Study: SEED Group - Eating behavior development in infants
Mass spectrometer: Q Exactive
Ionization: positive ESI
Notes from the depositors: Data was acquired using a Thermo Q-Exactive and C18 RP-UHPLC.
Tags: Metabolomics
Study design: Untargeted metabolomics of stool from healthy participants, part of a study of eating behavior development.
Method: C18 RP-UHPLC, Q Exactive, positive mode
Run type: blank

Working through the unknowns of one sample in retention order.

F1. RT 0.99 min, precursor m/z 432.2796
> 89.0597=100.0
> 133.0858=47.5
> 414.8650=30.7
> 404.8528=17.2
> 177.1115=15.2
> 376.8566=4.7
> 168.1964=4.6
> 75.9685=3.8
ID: Likely Nonaethylene glycol, OCCOCCOCCOCCOCCOCCOCCOCCOCCO (C18H38O10, [M+NH4]+). Class: Organooxygen compounds. Confidence 0.83.
Ranked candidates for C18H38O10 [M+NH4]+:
- Nonaethylene glycol, OCCOCCOCCOCCOCCOCCOCCOCCOCCO: 0.83
- none of these: 0.17

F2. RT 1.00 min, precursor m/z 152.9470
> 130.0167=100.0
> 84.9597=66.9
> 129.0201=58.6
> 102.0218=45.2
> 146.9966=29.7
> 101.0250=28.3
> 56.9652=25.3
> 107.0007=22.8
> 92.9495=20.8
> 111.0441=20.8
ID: No formula scored well. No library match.

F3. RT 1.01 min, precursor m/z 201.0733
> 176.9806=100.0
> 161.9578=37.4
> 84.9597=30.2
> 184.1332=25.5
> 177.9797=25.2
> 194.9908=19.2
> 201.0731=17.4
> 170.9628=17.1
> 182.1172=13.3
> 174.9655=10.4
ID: Tentative composition C7H14NaO5+. Another ion of the same compound would help confirm this. Some main peaks are unassigned, so the spectrum may be mixed.

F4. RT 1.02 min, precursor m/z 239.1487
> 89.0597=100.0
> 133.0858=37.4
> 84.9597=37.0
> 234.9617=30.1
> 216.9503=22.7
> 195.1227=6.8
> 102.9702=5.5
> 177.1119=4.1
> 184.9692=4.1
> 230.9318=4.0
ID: Likely pentaethylene glycol, OCCOCCOCCOCCOCCO (C10H22O6, [M+H]+). Class: Organooxygen compounds. Confidence 0.86.
Ranked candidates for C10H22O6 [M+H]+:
- pentaethylene glycol, OCCOCCOCCOCCOCCO: 0.86
- none of these: 0.14

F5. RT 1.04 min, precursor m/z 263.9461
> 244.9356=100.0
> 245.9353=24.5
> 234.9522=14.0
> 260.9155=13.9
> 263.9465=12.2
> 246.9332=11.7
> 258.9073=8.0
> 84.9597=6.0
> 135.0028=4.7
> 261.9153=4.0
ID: Reads as inorganic or metal-containing ion. Confidence 0.80.

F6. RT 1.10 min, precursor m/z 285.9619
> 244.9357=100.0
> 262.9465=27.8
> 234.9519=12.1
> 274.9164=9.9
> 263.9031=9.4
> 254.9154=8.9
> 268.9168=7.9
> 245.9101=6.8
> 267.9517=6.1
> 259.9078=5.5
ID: Reads as inorganic or metal-containing ion. Confidence 0.80.

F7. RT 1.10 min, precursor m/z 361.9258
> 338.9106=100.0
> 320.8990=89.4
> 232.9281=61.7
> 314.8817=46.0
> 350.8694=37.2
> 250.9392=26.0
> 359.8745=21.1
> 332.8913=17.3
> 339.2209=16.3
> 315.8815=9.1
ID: Reads as inorganic or metal-containing ion. Confidence 0.80.

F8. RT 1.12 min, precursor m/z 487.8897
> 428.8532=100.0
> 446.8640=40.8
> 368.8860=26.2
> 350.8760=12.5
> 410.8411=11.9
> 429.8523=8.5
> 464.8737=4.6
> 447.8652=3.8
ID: Reads as inorganic or metal-containing ion. Confidence 0.80.

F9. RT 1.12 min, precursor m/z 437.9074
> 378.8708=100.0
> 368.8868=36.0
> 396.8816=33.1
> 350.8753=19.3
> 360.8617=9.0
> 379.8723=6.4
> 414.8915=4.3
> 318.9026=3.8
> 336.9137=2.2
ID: Reads as inorganic or metal-containing ion. Confidence 0.80.

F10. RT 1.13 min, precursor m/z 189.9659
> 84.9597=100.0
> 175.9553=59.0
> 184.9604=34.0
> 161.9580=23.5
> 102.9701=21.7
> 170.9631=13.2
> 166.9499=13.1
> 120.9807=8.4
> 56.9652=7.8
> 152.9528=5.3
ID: Reads as inorganic or metal-containing ion. Confidence 0.80.

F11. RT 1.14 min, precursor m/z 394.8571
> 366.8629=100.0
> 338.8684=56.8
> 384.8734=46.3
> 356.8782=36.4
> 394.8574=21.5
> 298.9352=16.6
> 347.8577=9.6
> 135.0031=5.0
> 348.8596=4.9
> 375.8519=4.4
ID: Reads as inorganic or metal-containing ion. Confidence 0.80.

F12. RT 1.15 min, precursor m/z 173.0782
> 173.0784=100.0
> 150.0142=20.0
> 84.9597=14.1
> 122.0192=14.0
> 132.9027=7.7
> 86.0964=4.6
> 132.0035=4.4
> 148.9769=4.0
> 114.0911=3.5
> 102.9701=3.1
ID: No formula scored well. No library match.

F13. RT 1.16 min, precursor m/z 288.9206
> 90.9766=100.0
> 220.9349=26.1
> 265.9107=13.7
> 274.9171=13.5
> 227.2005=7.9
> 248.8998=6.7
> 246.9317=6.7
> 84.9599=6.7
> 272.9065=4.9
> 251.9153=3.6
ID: Reads as inorganic or metal-containing ion. Confidence 0.80.

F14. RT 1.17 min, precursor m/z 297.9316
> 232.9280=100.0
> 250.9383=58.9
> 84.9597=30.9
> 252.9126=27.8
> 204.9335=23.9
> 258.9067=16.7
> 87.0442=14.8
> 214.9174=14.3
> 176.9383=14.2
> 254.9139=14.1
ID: Reads as inorganic or metal-containing ion. Confidence 0.80.

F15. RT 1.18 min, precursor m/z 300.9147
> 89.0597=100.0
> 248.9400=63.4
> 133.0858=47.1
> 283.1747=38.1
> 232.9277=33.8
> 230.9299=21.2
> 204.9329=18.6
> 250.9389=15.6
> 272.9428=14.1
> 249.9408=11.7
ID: Reads as inorganic or metal-containing ion. Confidence 0.80.

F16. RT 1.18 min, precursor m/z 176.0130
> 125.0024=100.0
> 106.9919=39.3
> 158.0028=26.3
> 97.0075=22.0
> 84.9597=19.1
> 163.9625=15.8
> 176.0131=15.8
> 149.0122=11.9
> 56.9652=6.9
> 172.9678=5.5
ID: Likely calcium adduct ion: CaC6H6N3O+. Confidence 0.83.

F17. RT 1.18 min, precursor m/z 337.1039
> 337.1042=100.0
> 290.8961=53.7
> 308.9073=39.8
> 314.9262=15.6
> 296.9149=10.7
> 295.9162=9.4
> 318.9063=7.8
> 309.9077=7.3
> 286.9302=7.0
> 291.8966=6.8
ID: Tentative composition C18H18NaO5+. Another ion of the same compound would help confirm this. Some main peaks are unassigned, so the spectrum may be mixed.

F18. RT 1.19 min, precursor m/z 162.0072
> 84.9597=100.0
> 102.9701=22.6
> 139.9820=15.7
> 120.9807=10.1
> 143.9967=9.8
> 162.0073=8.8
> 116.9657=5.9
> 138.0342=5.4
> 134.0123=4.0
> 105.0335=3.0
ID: Reads as metal adduct ion. Confidence 0.64.

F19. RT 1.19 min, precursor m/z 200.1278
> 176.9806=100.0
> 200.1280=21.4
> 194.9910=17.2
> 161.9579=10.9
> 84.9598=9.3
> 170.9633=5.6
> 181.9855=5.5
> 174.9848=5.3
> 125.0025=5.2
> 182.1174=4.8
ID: Ion formula C10H18NO3+; adduct and structure open. A better scan would help confirm this. Some main peaks are unassigned, so the spectrum may be mixed.

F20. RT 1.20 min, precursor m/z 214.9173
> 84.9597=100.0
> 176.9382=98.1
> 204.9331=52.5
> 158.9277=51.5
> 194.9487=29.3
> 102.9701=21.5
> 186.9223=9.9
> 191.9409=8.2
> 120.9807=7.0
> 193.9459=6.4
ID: Reads as inorganic or metal-containing ion. Confidence 0.80.

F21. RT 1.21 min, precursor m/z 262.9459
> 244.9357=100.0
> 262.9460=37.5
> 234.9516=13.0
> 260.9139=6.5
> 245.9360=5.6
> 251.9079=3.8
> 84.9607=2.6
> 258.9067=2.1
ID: Reads as inorganic or metal-containing ion. Confidence 0.80.

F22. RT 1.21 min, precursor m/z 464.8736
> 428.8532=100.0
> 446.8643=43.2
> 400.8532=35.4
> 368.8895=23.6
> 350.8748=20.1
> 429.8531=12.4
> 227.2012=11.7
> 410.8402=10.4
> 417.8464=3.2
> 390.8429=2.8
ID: Reads as inorganic or metal-containing ion. Confidence 0.80.

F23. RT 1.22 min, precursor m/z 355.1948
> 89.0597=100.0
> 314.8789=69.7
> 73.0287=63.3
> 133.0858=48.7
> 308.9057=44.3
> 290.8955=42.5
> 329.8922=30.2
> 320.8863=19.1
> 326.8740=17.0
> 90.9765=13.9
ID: Ion C15H31O9+, likely [M+H]+ of C15H30O9; structure open.

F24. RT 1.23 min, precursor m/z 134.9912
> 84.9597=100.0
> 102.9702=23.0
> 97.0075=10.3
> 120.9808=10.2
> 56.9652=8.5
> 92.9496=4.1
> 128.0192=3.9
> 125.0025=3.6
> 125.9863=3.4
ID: Reads as inorganic or metal-containing ion. A better scan would help confirm this. Confidence 0.78.

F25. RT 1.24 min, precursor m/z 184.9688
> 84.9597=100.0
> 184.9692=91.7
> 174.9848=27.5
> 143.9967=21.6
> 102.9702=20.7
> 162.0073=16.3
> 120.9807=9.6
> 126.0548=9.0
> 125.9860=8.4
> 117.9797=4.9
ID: Reads as inorganic or metal-containing ion. A better scan would help confirm this. Confidence 0.61.

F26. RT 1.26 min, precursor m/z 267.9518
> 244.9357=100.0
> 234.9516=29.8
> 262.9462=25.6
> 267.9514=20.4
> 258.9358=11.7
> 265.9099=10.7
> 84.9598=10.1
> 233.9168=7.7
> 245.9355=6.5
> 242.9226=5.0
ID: Reads as inorganic or metal-containing ion. Confidence 0.80.

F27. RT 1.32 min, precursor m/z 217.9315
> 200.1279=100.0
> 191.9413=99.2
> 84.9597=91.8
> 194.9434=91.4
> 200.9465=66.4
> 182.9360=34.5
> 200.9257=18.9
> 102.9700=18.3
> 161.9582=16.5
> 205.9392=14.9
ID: Reads as inorganic or metal-containing ion. Confidence 0.80.

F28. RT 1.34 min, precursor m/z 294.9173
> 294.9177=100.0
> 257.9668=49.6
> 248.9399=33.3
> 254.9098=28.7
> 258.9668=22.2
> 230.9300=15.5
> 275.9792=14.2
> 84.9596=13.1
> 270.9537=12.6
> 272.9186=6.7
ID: Reads as inorganic or metal-containing ion. Confidence 0.80.

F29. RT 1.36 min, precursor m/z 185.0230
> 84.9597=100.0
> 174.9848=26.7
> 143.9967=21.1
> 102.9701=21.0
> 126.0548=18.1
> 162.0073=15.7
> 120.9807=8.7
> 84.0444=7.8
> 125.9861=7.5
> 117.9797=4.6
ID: Likely calcium adduct ion: CaC5H9N2O3+. Confidence 0.68.

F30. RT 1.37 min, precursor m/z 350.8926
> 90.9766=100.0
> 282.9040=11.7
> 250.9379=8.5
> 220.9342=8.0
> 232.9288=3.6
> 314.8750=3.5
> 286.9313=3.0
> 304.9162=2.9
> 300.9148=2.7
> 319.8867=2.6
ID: Reads as inorganic or metal-containing ion. Confidence 0.80.
